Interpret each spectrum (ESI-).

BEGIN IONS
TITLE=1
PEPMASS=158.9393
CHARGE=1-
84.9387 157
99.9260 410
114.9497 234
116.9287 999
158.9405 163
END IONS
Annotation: Reads as metal adduct ion. Elutes at 794 s. Energy setting: 77.

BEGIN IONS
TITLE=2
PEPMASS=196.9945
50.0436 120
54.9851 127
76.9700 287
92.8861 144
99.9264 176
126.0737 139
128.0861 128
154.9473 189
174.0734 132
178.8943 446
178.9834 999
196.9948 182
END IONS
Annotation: Reads as inorganic or metal-containing ion. Elutes at 796 s. Energy setting: 77.

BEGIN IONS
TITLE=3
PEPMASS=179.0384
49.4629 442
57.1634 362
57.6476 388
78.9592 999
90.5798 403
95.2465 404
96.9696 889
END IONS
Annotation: Best ion formula, uncertain: C6H11O4S-. This scan alone may not settle the call. Much of the strong signal is not assigned to this ion. Elutes at 797 s. Energy setting: 77.

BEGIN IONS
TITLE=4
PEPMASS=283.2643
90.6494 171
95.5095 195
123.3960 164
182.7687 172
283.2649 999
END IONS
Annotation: Ion formula C18H35O2-; adduct and structure open. This scan alone may not settle the call. Elutes at 797 s. Energy setting: 77.

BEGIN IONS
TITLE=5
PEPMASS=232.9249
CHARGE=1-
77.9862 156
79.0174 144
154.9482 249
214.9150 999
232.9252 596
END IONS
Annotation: Reads as inorganic or metal-containing ion. Elutes at 798 s. Energy setting: 77.

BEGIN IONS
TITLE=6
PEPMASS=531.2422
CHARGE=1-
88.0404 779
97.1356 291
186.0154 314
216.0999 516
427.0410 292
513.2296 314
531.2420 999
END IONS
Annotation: Ion C21H35N6O10-, likely [M-H]- of C21H36N6O10; structure open. Likely class: Carboxylic acids and derivatives. This scan alone may not settle the call. Elutes at 802 s. Energy setting: 77.
Candidates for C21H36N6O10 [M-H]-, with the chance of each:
- CC(N)C(=O)NC(CCC(=O)NC(CCCC(N)C(=O)O)C(=O)NC(C)C(=O)NC(C)C(=O)O)C(=O)O, p=0.15
- something else, p=0.85
Peaks:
- 531.2420 C21H35N6O10- (precursor)
- 216.0999 C8H14N3O4-
- 186.0154 C5H4N3O5-
- 88.0404 C3H6NO2-

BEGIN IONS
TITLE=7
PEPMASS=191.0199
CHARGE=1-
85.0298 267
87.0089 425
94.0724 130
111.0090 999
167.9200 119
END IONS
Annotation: Tentatively Citric acid, O=C(O)CC(O)(CC(=O)O)C(=O)O or a related isomer (C6H8O7, [M-H]-). Elutes at 808 s. Energy setting: 77.
Candidates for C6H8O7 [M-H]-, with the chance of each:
- Citric acid, O=C(O)CC(O)(CC(=O)O)C(=O)O, p=0.48
- 2-(dioxiran-3-ylmethyl)-2-hydroxybutanedioic acid, O=C(O)CC(O)(CC1OO1)C(=O)O, p=0.12
- Glucaro-1,4-lactone, O=C1OC(C(O)C(=O)O)C(O)C1O, p=0.03
- something else, p=0.37
Peaks:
- 111.0090 C5H3O3- (CH4O4 lost)
- 87.0089 C3H3O3- (C3H4O4 lost)
- 85.0298 C4H5O2- (C2H2O5 lost)

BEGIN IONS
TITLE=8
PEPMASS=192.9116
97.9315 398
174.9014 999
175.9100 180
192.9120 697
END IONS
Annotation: Reads as inorganic or metal-containing ion. This scan alone may not settle the call. Elutes at 809 s. Energy setting: 77.

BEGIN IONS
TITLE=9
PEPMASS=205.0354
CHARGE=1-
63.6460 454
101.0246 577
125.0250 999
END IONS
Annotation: Ion C7H9O7-, likely [M-H]- of C7H10O7; structure open. Elutes at 810 s. Energy setting: 77.
Candidates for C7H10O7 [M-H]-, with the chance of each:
- 3-(carboxymethyl)-3-hydroxypentanedioic acid, O=C(O)CC(O)(CC(=O)O)CC(=O)O, p=0.15
- Homocitric acid, O=C(O)CCC(O)(CC(=O)O)C(=O)O, p=0.15
- 2-methylcitrate, CC(C(=O)O)C(O)(CC(=O)O)C(=O)O, p=0.05
- something else, p=0.65
Peaks:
- 125.0250 C6H5O3- (CH4O4 lost)
- 101.0246 C4H5O3- (C3H4O4 lost)

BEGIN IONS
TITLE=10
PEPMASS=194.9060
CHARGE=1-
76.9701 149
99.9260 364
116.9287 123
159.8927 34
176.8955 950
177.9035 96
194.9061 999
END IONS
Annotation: Reads as inorganic or metal-containing ion. Elutes at 810 s. Energy setting: 77.

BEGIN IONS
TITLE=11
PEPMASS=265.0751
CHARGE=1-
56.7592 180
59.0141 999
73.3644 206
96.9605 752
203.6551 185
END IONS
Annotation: Best ion formula, uncertain: C10H17O6S-. This scan alone may not settle the call. Elutes at 810 s. Energy setting: 77.
Peaks:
- 96.9605 HO4S- (C10H16O2 lost)
- 59.0141 C2H3O2-

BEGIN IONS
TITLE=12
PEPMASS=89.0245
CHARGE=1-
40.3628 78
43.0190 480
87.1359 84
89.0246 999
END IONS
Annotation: Ion formula C3H5O3-; adduct and structure open. This scan alone may not settle the call. Elutes at 810 s. Energy setting: 77.
Peaks:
- 89.0246 C3H5O3- (precursor)
- 43.0190 C2H3O- (CH2O2 lost)

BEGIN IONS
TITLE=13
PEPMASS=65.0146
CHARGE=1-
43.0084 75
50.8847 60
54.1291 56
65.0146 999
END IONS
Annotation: Ion formula C3HN2-; adduct and structure open. This scan alone may not settle the call. Elutes at 811 s. Energy setting: 77.

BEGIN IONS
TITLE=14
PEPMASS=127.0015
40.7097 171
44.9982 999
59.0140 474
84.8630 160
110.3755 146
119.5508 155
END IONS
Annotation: Likely salt cluster ion: C3H4O4Na-. Elutes at 811 s. Energy setting: 77.

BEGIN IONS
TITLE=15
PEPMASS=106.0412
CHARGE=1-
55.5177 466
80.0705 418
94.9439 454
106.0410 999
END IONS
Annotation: Ion formula C5H4N3-; adduct and structure open. This scan alone may not settle the call. Much of the strong signal is not assigned to this ion. Elutes at 811 s. Energy setting: 77.

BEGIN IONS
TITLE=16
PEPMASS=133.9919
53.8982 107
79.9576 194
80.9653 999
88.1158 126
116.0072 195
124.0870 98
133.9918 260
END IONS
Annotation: [M-H]- of C3H5NO3S; best candidate, uncertain: 2-cyanoethanesulfonic acid, N#CCCS(=O)(=O)O. Likely class: Organic sulfonic acids and derivatives. Elutes at 811 s. Energy setting: 77.
Candidates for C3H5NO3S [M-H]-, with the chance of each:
- 2-cyanoethanesulfonic acid, N#CCCS(=O)(=O)O, p=0.50
- something else, p=0.50
Peaks:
- 133.9918 C3H4NO3S- (precursor)
- 80.9653 HO3S- (C3H3N lost)

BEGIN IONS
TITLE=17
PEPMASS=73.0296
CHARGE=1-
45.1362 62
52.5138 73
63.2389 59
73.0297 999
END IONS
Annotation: Best ion formula, uncertain: C3H5O2-. This scan alone may not settle the call. Elutes at 812 s. Energy setting: 77.

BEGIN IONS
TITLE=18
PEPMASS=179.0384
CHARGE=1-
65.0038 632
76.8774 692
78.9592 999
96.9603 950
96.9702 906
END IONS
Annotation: Best ion formula, uncertain: C6H11O4S-. This scan alone may not settle the call. Much of the strong signal is not assigned to this ion. Elutes at 812 s. Energy setting: 77.

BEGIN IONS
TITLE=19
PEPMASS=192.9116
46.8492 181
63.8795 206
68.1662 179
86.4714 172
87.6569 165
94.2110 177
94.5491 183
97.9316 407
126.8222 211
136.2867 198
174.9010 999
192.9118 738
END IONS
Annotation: Reads as inorganic or metal-containing ion. This scan alone may not settle the call. Elutes at 812 s. Energy setting: 77.

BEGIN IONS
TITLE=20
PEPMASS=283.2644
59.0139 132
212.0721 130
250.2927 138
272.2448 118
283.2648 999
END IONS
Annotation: Ion formula C18H35O2-; adduct and structure open. Elutes at 812 s. Energy setting: 77.

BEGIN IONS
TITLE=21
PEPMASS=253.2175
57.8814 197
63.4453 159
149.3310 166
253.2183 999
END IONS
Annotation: Ion formula C16H29O2-; adduct and structure open. This scan alone may not settle the call. Elutes at 813 s. Energy setting: 77.

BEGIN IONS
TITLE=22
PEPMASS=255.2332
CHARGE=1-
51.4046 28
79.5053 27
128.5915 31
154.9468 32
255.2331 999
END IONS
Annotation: Ion formula C16H31O2-; adduct and structure open. This scan alone may not settle the call. Elutes at 814 s. Energy setting: 77.

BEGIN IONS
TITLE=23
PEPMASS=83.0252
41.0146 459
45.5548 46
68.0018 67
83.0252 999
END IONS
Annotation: Ion C3H3N2O-, likely [M-H]- of C3H4N2O; structure open. Elutes at 814 s. Energy setting: 77.
Candidates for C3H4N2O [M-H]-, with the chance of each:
- N-cyanoacetamide, CC(=O)NC#N, p=0.39
- something else, p=0.61
Peaks:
- 83.0252 C3H3N2O- (precursor)
- 68.0018 C2N2O-•

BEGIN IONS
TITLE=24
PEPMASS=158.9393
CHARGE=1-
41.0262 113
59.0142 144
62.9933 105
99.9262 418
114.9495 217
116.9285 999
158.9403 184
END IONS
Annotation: Reads as inorganic or metal-containing ion. Elutes at 816 s. Energy setting: 77.

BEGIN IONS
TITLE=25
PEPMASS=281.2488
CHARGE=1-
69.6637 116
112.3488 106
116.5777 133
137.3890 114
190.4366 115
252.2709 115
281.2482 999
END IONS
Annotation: Ion formula C18H33O2-; adduct and structure open. This scan alone may not settle the call. Elutes at 816 s. Energy setting: 77.

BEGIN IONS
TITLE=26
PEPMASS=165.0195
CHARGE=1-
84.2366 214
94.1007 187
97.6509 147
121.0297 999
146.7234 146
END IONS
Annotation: Ion C8H5O4-, likely [M-H]- of C8H6O4; structure open. This scan alone may not settle the call. Elutes at 817 s. Energy setting: 77.
Peaks:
- 121.0297 C7H5O2- (CO2 lost)

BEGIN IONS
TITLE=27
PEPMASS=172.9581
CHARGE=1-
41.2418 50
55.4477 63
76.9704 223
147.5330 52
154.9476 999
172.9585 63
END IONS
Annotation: Best ion formula, uncertain: C2H5O5S2-. This scan alone may not settle the call. Elutes at 817 s. Energy setting: 77.
Peaks:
- 172.9585 C2H5O5S2- (precursor)
- 154.9476 C2H3O4S2- (H2O lost)
- 76.9704 CHO2S- (CH4O3S lost)

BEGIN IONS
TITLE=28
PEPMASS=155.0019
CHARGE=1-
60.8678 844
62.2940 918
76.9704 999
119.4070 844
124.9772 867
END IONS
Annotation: Ion formula C3H7O5S-; adduct and structure open. This scan alone may not settle the call. Elutes at 818 s. Energy setting: 77.

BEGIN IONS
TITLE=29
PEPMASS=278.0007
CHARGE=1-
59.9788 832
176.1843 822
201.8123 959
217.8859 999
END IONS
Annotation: Reads as inorganic or metal-containing ion. Elutes at 819 s. Energy setting: 77.

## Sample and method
Species: Escherichia coli
Mass spectrometer: Thermo Orbitrap Exploris 240
Strain: clinical isolate
Time: 4 h
Treatment: untreated growth control
Material: bacterial cell pellet
Project: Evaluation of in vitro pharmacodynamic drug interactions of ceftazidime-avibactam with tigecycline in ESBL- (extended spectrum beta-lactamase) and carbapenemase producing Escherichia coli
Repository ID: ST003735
